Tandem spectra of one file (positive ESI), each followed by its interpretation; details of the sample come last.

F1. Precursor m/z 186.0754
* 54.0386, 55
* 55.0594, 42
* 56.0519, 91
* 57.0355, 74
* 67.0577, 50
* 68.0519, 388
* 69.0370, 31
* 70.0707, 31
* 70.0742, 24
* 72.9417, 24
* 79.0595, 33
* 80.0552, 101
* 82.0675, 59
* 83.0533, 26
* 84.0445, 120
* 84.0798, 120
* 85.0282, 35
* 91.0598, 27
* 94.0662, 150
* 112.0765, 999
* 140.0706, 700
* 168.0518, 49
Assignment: Precursor loses CH2O2 to 140.0706, C2H2O3 to 112.0765. Low-mass fragments fit 112.0765 C6H10NO+, 94.0662 C6H8N+, 84.0798 C5H10N+, 84.0445 C4H6NO+. No formula scored well. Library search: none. Observed at 1.7 min.

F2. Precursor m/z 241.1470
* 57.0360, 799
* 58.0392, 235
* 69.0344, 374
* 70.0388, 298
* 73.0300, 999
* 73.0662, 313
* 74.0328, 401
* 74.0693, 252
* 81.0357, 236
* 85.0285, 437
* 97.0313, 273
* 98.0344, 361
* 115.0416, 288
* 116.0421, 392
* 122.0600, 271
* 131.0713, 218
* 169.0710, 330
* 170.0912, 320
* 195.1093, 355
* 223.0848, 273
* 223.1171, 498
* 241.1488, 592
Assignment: Tentative composition C9H22NO6+. The selected precursor is its M+1 isotope peak. Observed at 1.7 min.

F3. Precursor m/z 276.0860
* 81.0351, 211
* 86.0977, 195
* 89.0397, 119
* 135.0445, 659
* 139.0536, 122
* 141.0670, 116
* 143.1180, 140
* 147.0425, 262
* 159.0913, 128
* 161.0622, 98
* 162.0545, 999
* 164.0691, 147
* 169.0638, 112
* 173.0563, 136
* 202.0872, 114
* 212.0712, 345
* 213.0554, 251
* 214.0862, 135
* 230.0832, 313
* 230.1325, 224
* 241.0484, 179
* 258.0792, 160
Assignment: Likely formula C14H13NO5 ([M+H]+, ion C14H14NO5+). Observed at 1.7 min.
Peaks:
  89.0397 C7H5+
  135.0445 C8H7O2+
  139.0536 C11H7+
  162.0545 C9H8NO2+
  169.0638 C12H9O+
  202.0872 C12H12NO2+
  212.0712 C13H10NO2+
  213.0554 C13H9O3+
  214.0862 C13H12NO2+
  241.0484 C14H9O4+

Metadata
Source given for the study: vinegar
Instrument: Agilent 5977B,  TripleTOF5600
Sample: material: commercial vinegar
Dataset: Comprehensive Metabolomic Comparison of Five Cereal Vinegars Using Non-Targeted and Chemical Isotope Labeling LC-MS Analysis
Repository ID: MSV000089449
